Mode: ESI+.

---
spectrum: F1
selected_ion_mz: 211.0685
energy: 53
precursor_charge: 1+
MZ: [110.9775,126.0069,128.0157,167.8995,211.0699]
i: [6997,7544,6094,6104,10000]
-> The ion is C7H12N2NaO4+. This ion alone may not settle the call. Some main peaks are unassigned, so the spectrum may be mixed. Retention time: 5.1 min.

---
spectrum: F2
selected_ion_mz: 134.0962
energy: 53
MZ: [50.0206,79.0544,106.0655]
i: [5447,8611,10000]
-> Ion C9H12N+, likely [M+H]+ of C9H11N; structure open. Retention time: 5.1 min.
Structure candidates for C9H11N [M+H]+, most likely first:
- 0.30 1,2,3,4-Tetrahydroquinoline, c1ccc2c(c1)CCCN2
- 0.11 2-methylidene-1-[(Z)-prop-1-enyl]pyridine, C=C1C=CC=CN1C=CC
- 0.05 3-ethylcyclohexa-1,5-diene-1-carbonitrile, CCC1C=C(C#N)C=CC1
- 0.54 not listed
Assigned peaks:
- 79.0544: C6H7+
- 106.0655: C7H8N+

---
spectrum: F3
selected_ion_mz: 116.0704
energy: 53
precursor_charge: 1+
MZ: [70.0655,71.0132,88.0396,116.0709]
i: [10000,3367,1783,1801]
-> Ion C5H10NO2+, likely [M+H]+ of C5H9NO2; structure open. Class: Carboxylic acids and derivatives. Retention time: 5.1 min.
Structure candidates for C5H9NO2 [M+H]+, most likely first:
- 0.41 Proline, O=C(O)C1CCCN1
- 0.59 not listed
Assigned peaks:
- 70.0655: C4H8N+
- 71.0132: C3H3O2+
- 88.0396: C3H6NO2+
- 116.0709: C5H10NO2+ precursor

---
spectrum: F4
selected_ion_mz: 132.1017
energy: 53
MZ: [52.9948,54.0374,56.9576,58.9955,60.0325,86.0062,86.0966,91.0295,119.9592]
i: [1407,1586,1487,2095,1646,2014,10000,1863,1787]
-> Ion C6H14NO2+, likely [M+H]+ of C6H13NO2; structure open. Some main peaks are unassigned, so the spectrum may be mixed. Retention time: 5.1 min.

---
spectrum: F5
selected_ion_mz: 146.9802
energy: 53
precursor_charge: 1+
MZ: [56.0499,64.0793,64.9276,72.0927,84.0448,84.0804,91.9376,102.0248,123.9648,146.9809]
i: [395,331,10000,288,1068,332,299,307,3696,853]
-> Likely inorganic or metal-containing ion. Retention time: 5.2 min.

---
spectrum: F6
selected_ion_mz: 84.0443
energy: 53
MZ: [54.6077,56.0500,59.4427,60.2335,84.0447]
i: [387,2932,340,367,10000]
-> Ion C4H6NO+, likely [M+H]+ of C4H5NO; structure open. A better scan would help confirm this. The spectrum may be mixed. Retention time: 5.2 min.
Structure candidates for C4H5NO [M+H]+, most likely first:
- 0.05 3-methylideneazetidin-2-one, C=C1CNC1=O
- 0.03 allyl isocyanate, C=CCN=C=O
- 0.03 3-ethenylaziridin-2-one, C=CC1NC1=O
- 0.89 not listed
Assigned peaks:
- 56.0500: C3H6N+
- 84.0447: C4H6NO+ precursor

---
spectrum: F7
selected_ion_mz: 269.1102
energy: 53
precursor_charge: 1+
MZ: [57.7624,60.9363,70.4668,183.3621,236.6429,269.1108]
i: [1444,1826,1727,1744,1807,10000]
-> The ion is C10H18N2NaO5+. This ion alone may not settle the call. Retention time: 5.2 min.

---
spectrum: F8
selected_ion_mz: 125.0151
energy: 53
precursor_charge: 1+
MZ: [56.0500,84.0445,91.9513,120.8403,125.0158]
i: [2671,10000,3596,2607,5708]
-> Tentative composition C7H6Cl+. A better scan would help confirm this. Some main peaks are unassigned, so the spectrum may be mixed. Retention time: 5.2 min.

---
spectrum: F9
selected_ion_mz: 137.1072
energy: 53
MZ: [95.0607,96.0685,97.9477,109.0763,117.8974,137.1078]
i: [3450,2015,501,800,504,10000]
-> Ion C8H13N2+, likely [M+H]+ of C8H12N2; structure open. Retention time: 5.2 min.
Structure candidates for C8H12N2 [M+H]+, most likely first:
- 0.12 2-Methyl-3-propylpyrazine, CCCc1nccnc1C
- 0.05 2-(cyclopropylmethyl)-1-methylimidazole, Cn1ccnc1CC1CC1
- 0.04 1-methyl-5-methylidene-4-prop-2-enyl-4H-pyrazole, C=CCC1C=NN(C)C1=C
- 0.79 not listed
Assigned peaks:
- 95.0607: C5H7N2+
- 109.0763: C6H9N2+
- 137.1078: C8H13N2+ precursor

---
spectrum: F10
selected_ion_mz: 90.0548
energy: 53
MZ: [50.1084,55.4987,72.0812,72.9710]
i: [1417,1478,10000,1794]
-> The ion is C3H8NO2+. A better scan would help confirm this. Some main peaks are unassigned, so the spectrum may be mixed. Retention time: 5.3 min.

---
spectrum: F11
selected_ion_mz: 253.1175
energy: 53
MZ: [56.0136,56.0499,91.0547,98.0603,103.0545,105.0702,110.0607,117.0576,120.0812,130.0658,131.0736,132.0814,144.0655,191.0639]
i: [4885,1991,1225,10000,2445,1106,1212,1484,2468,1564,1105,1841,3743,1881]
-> Tentative composition C12H17N2O4+. The spectrum may be mixed. Retention time: 5.3 min.
Assigned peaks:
- 56.0136: C2H2NO+
- 56.0499: C3H6N+
- 91.0547: C7H7+
- 98.0603: C5H8NO+
- 103.0545: C8H7+
- 105.0702: C8H9+
- 110.0607: C6H8NO+
- 117.0576: C8H7N+•
- 120.0812: C8H10N+
- 130.0658: C9H8N+
- 131.0736: C9H9N+•
- 132.0814: C9H10N+
- 144.0655: C6H10NO3+

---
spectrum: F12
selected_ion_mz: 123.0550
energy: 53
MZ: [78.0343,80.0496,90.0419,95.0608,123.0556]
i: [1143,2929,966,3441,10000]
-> Ion C6H7N2O+, likely [M+H]+ of C6H6N2O; structure open. Retention time: 5.3 min.
Structure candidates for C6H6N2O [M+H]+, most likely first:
- 0.34 Isonicotinamide, NC(=O)c1ccncc1
- 0.66 not listed
Assigned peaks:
- 78.0343: C5H4N+
- 80.0496: C5H6N+
- 95.0608: C5H7N2+
- 123.0556: C6H7N2O+ precursor

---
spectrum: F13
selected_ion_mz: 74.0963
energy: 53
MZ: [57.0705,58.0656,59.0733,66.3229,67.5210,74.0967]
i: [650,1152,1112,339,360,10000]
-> The ion is C4H12N+. Retention time: 5.3 min.
Structure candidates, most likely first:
- 0.30 Tetramethylammonium, C[N+](C)(C)C as [M]+
- 0.09 N,N-Dimethylethylamine, CCN(C)C as [M+H]+
- 0.61 not listed
Assigned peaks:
- 57.0705: C4H9+
- 58.0656: C3H8N+
- 74.0967: C4H12N+ precursor

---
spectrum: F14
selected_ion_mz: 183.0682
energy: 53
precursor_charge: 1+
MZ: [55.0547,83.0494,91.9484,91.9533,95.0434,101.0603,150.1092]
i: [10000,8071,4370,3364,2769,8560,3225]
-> Tentative composition C6H15O4S+. Retention time: 5.3 min.
Assigned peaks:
- 55.0547: C4H7+
- 83.0494: C5H7O+
- 101.0603: C5H9O2+

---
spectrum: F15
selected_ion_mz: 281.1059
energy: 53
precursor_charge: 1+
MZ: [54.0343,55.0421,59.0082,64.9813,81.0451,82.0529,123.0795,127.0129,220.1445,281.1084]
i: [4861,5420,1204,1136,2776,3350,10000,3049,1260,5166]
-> Ion C12H17N4O2S+, likely [M+H]+ of C12H16N4O2S; structure open. Retention time: 5.3 min.
Structure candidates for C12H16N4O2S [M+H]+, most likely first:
- 0.50 Cc1ncc(Cn2c(C)c(CCO)sc2=O)c(N)n1
- 0.50 not listed
Assigned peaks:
- 54.0343: C3H4N+
- 81.0451: C4H5N2+
- 123.0795: C6H9N3+•
- 281.1084: C12H17N4O2S+ precursor

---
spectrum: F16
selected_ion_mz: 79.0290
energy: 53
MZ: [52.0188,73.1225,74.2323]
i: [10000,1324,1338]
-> Ion C4H3N2+, likely [M+H]+ of C4H2N2; structure open. A better scan would help confirm this. Retention time: 5.3 min.
Assigned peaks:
- 52.0188: C3H2N+

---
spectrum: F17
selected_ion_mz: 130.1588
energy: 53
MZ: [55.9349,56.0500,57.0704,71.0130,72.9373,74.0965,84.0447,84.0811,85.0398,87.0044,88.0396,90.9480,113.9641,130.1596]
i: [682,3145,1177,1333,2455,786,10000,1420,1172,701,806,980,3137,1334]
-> Tentative composition C8H20N+. Some main peaks are unassigned, so the spectrum may be mixed. The spectrum may be mixed. Retention time: 5.3 min.

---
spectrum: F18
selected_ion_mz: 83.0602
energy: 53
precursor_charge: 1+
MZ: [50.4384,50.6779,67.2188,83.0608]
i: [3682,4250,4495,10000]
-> The ion is C4H7N2+. A better scan would help confirm this. Some main peaks are unassigned, so the spectrum may be mixed. Retention time: 5.4 min.

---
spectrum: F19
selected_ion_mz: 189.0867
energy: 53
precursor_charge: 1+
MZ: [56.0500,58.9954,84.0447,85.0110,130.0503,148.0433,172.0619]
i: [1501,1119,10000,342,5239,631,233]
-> Tentatively Aceglutamide, CC(=O)NC(CCC(N)=O)C(=O)O or a related isomer (C7H12N2O4, [M+H]+). Retention time: 5.4 min.
Structure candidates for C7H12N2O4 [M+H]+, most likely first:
- 0.49 Aceglutamide, CC(=O)NC(CCC(N)=O)C(=O)O
- 0.51 not listed
Assigned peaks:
- 56.0500: C3H6N+
- 84.0447: C4H6NO+
- 130.0503: C5H8NO3+

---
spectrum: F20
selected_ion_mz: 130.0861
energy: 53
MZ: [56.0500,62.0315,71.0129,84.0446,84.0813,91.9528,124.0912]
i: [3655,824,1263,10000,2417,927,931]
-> Tentatively Pipecolic acid, O=C(O)C1CCCCN1 (C6H11NO2, [M+H]+). The spectrum may be mixed. Retention time: 5.4 min.
Structure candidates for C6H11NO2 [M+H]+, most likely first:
- 0.63 Pipecolic acid, O=C(O)C1CCCCN1
- 0.37 not listed
Assigned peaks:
- 56.0500: C3H6N+
- 71.0129: C3H3O2+
- 84.0446: C4H6NO+
- 84.0813: C5H10N+

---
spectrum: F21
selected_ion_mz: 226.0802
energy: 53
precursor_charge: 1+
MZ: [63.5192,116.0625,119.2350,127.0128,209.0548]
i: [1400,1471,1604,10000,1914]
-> The ion is C12H15ClNO+. The selected precursor is its M+2 isotope peak. Retention time: 5.4 min.

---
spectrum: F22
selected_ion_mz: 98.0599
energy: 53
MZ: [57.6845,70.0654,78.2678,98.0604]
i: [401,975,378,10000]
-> The ion is C5H8NO+. A better scan would help confirm this. Retention time: 5.4 min.
Structure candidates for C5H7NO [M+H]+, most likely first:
- 0.42 2,4-Dimethyloxazole, Cc1coc(C)n1
- 0.58 not listed
Assigned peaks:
- 70.0654: C4H8N+
- 98.0604: C5H8NO+ precursor

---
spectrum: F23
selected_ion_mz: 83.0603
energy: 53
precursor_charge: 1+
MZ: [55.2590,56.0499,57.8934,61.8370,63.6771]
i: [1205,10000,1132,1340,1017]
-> The ion is C4H7N2+. A better scan would help confirm this. Retention time: 5.4 min.
Structure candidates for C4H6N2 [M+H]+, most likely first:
- 0.19 Fomepizole, Cc1cn[nH]c1
- 0.05 1-Methylimidazole, Cn1ccnc1
- 0.76 not listed
Assigned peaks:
- 56.0499: C3H6N+

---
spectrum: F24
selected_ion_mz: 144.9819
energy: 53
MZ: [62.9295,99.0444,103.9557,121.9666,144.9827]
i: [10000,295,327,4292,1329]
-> Likely inorganic or metal-containing ion. Retention time: 5.4 min.

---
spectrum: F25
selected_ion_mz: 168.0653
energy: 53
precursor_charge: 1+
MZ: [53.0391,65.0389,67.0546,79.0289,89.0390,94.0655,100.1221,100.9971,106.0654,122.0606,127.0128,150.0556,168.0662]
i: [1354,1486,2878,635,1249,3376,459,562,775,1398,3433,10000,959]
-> Likely Pyridoxal, Cc1ncc(CO)c(C=O)c1O (C8H9NO3, [M+H]+). Retention time: 5.4 min.
Structure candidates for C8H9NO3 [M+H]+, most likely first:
- 0.75 Pyridoxal, Cc1ncc(CO)c(C=O)c1O
- 0.25 not listed
Assigned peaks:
- 53.0391: C4H5+
- 65.0389: C5H5+
- 67.0546: C5H7+
- 89.0390: C7H5+
- 94.0655: C6H8N+
- 106.0654: C7H8N+
- 122.0606: C7H8NO+
- 150.0556: C8H8NO2+
- 168.0662: C8H10NO3+ precursor

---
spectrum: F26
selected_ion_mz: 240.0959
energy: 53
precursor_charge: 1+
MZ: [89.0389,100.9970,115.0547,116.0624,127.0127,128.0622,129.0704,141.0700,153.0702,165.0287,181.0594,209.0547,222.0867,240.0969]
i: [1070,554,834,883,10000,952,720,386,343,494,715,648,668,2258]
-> The ion is C13H17ClNO+. The selected precursor is its M+2 isotope peak. Retention time: 5.5 min.

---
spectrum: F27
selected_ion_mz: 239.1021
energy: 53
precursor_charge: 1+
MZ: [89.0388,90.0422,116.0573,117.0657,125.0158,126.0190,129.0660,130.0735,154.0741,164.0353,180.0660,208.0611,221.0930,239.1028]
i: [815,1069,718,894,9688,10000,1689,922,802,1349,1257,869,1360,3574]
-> The ion is C13H17ClNO+. The selected precursor is its M+1 isotope peak. Retention time: 5.5 min.

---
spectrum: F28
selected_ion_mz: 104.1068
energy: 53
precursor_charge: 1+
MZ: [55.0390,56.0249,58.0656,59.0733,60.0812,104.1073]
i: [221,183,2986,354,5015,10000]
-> Tentatively Choline, C[N+](C)(C)CCO or a related isomer (C5H14NO, [M]+). Retention time: 5.5 min.
Structure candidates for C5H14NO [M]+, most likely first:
- 0.47 Choline, C[N+](C)(C)CCO
- 0.53 not listed
Assigned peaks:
- 58.0656: C3H8N+
- 60.0812: C3H10N+
- 104.1073: C5H14NO+ precursor

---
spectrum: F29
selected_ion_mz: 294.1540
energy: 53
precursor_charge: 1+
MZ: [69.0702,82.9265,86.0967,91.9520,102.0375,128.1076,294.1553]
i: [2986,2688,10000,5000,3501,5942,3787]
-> Tentative composition C12H24NO7+. A better scan would help confirm this. Retention time: 5.5 min.
Assigned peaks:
- 69.0702: C5H9+
- 86.0967: C5H12N+
- 128.1076: C7H14NO+
- 294.1553: C12H24NO7+ precursor

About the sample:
Species: Rattus norvegicus
Mass spectrometer: Thermo Q Exactive Orbitrap
Treatment: fluoxetine
Health: control (group housed)
Material: serum
Time: 3 weeks treatment
Dose: 15 mg/kg/day
Sample: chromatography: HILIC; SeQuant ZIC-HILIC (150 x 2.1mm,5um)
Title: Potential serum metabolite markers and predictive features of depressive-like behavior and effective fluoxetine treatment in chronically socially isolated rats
